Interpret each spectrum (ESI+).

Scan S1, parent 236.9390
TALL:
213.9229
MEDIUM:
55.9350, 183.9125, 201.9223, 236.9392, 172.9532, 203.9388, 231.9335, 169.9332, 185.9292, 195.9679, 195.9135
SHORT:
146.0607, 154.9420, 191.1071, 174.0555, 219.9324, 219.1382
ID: Likely inorganic or metal-containing ion. Retention 0.6 min.

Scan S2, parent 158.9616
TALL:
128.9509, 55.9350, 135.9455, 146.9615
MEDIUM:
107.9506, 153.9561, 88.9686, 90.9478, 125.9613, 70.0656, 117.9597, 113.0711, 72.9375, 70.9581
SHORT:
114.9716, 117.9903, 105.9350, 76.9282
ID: Likely inorganic or metal-containing ion. Retention 0.6 min.

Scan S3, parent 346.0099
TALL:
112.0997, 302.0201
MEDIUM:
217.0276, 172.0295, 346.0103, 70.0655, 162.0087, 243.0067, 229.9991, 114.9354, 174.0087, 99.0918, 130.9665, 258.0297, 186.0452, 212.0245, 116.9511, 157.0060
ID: Probably not a sample metabolite as such: iron adduct ion, FeC10H14N2O8+. This scan alone may not settle the call. Retention 0.6 min.

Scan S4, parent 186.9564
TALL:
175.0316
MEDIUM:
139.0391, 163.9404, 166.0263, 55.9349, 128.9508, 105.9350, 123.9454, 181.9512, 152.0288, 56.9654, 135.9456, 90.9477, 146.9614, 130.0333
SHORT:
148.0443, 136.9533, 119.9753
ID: Likely inorganic or metal-containing ion. Retention 0.6 min.

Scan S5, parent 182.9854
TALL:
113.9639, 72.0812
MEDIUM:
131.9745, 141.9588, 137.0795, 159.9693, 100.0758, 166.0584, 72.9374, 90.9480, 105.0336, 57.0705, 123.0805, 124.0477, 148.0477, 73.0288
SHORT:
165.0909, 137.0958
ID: Probably not a sample metabolite as such: iron adduct ion, FeC5H7N2O2+. Retention 0.6 min.

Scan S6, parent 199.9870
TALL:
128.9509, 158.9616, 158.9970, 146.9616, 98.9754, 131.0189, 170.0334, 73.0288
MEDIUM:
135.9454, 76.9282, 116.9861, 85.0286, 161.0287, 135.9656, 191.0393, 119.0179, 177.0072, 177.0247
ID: Likely inorganic or metal-containing ion. This scan alone may not settle the call. Retention 0.6 min.

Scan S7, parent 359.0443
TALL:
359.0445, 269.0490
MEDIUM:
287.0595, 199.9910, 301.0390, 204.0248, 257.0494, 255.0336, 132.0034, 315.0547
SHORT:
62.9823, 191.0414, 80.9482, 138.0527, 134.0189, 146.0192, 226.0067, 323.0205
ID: Precursor loses CO2 to 315.0547. Formula candidates: C9H12N4NaO10+ (85% of fragment height). Retention 0.6 min.

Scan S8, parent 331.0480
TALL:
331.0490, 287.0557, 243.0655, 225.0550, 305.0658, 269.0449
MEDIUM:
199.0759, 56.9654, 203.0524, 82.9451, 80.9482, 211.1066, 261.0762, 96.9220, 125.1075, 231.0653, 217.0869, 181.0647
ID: Probably not a sample metabolite as such: calcium adduct ion, CaC15H15O6+. Retention 0.6 min.

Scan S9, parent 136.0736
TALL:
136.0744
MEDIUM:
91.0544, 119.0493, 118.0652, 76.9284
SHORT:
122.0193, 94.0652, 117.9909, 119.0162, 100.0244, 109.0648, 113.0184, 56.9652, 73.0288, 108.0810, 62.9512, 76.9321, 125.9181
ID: No annotation. Retention 0.6 min.

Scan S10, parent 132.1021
TALL:
86.0966 [C5H12N+ (loss of CH2O2)]
MEDIUM:
90.0550 [C3H8NO2+ (loss of C3H6)]
SHORT:
86.0603, 69.0702, 132.1019 [C6H14NO2+ precursor]
ID: [M+H]+ of C6H13NO2; a weak lead is Leucine, CC(C)CC(N)C(=O)O or something close to it. Retention 0.7 min.
Chance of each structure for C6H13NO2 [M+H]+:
  56% Leucine, CC(C)CC(N)C(=O)O
  6% Isoleucine, CCC(C)C(N)C(=O)O
  38% something else

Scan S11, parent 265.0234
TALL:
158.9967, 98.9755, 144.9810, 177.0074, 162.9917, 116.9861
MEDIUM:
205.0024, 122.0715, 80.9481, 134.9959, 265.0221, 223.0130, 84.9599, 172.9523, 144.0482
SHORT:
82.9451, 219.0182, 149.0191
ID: Probably not a sample metabolite as such: calcium adduct ion, CaC7H13O8+. Retention 0.7 min.

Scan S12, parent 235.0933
TALL:
102.0551 [C4H8NO2+ (piece *CCNCC(=O)O)], 235.0931 [C8H15N2O6+ precursor], 160.0607 [C6H10NO4+ (piece *CCN(CC(=O)O)CC(=O)O)]
MEDIUM:
132.0657 [C5H10NO3+ (loss of C3H5NO3)], 189.0872 [C7H13N2O4+ (loss of CH2O2)], 56.0501 [C3H6N+ (loss of C5H9NO6)], 217.0822 [C8H13N2O5+ (loss of H2O)]
SHORT:
143.0814, 114.0553, 88.0394, 170.9558, 171.0767, 86.0602, 74.0603
ID: Likely Ethylenediaminetriacetic acid, O=C(O)CNCCN(CC(=O)O)CC(=O)O (C8H14N2O6, [M+H]+). Retention 0.7 min.
Chance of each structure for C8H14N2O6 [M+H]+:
  71% Ethylenediaminetriacetic acid, O=C(O)CNCCN(CC(=O)O)CC(=O)O
  29% something else

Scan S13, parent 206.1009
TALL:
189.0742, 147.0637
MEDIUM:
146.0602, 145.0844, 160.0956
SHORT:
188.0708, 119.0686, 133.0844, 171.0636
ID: The ion is C11H13N2O2+. What was isolated is the M+1 isotope of that ion. Retention 0.7 min.

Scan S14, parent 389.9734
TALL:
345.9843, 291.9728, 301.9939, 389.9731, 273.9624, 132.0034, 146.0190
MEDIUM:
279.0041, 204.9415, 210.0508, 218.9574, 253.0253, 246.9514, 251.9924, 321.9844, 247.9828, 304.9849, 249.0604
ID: Precursor loses CO2 to 345.9843. Retention 0.7 min.

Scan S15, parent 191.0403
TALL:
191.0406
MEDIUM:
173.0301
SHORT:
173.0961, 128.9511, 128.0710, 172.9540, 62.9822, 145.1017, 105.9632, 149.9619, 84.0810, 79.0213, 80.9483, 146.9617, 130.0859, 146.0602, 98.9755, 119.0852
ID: Precursor loses H2O to 173.0301. Retention 0.7 min.

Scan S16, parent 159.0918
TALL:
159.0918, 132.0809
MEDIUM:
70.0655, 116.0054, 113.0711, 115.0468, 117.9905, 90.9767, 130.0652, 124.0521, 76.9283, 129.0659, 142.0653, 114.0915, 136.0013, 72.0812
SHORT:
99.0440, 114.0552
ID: C10H11N2+; most likely C10H10N2 as [M+H]+. No structure assigned. Retention 0.8 min.

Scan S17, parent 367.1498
TALL:
229.0974 [C13H13N2O2+ (loss of C4H10O5)], 188.0709 [C11H10NO2+ (loss of C6H13NO5)], 349.1402 [C17H21N2O6+ (loss of H2O)], 249.0616, 332.1133 [C17H18NO6+ (loss of H2O + NH3)], 156.0810 [C11H10N+]
MEDIUM:
144.0813 [C10H10N+], 258.1130 [C15H16NO3+ (loss of C2H7NO4)], 146.0603 [C9H8NO+], 276.1237 [C15H18NO4+ (loss of C2H5NO3)], 130.0651 [C9H8N+], 331.1279, 218.0663 [C8H12NO6+ (loss of C9H11NO)], 202.0869 [C12H12NO2+ (loss of C5H11NO5)], 183.0922 [C12H11N2+ (loss of C5H12O7)], 85.0286 [C4H5O2+], 271.1088 [C15H15N2O3+ (loss of C2H8O4)], 132.0809 [C9H10N+]
ID: [M+H]+ of C17H22N2O7; probably 1-beta-D-Glucopyranosyl-L-tryptophan, NC(Cc1cn(C2OC(CO)C(O)C(O)C2O)c2ccccc12)C(=O)O or a near isomer. Retention 0.8 min.
Chance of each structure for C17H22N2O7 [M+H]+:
  30% Tryptophan 2-C-mannoside, NC(Cc1c(C2OC(CO)C(O)C(O)C2O)[nH]c2ccccc12)C(=O)O
  22% 1-beta-D-Glucopyranosyl-L-tryptophan, NC(Cc1cn(C2OC(CO)C(O)C(O)C2O)c2ccccc12)C(=O)O
  3% O=C(O)C1Cc2c([nH]c3ccccc23)C(C(O)C(O)C(O)C(O)CO)N1
  45% something else

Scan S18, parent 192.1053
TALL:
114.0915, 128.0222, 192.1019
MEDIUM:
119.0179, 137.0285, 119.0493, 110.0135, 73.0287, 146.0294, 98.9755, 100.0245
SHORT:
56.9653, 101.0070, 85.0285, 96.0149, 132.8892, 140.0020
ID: Not annotated. Retention 0.8 min.

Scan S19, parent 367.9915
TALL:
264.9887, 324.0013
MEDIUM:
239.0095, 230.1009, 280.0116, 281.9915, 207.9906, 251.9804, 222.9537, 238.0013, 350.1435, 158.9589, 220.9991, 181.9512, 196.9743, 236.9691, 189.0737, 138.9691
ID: Likely metal adduct ion. Retention 0.8 min.

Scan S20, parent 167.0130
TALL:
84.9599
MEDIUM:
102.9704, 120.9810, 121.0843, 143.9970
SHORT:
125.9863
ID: Likely inorganic or metal-containing ion. Retention 0.8 min.

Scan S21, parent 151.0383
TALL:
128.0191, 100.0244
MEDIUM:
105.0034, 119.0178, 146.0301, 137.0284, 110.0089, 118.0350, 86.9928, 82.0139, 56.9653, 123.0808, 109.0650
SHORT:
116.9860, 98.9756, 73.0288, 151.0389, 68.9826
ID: No annotation. Retention 0.9 min.

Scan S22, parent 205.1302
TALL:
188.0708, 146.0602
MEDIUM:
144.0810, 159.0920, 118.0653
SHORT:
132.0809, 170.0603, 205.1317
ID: No annotation. Retention 0.9 min.

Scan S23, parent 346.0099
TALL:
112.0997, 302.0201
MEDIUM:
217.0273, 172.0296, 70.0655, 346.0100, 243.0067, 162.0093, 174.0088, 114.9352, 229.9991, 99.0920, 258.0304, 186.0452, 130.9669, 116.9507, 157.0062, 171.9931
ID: Probably not a sample metabolite as such: iron adduct ion, FeC10H14N2O8+. This scan alone may not settle the call. Retention 0.9 min.

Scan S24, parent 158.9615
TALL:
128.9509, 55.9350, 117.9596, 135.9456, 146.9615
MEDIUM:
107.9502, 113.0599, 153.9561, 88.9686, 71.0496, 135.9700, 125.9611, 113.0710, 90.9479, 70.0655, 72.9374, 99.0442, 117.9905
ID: Likely inorganic or metal-containing ion. Retention 1.3 min.

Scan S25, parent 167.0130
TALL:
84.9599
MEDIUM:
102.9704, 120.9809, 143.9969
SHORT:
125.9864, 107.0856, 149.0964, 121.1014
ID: Likely inorganic or metal-containing ion. Retention 1.3 min.

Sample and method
Species: Mus musculus
Mass spectrometer: Q Exactive
Preparation in this study: Microflow LC on a Q Exactive.
Study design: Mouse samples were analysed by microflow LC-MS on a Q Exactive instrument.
Method: microflow LC, Q Exactive
Project: 07192021 samples QE data
Keywords: mouse
MassIVE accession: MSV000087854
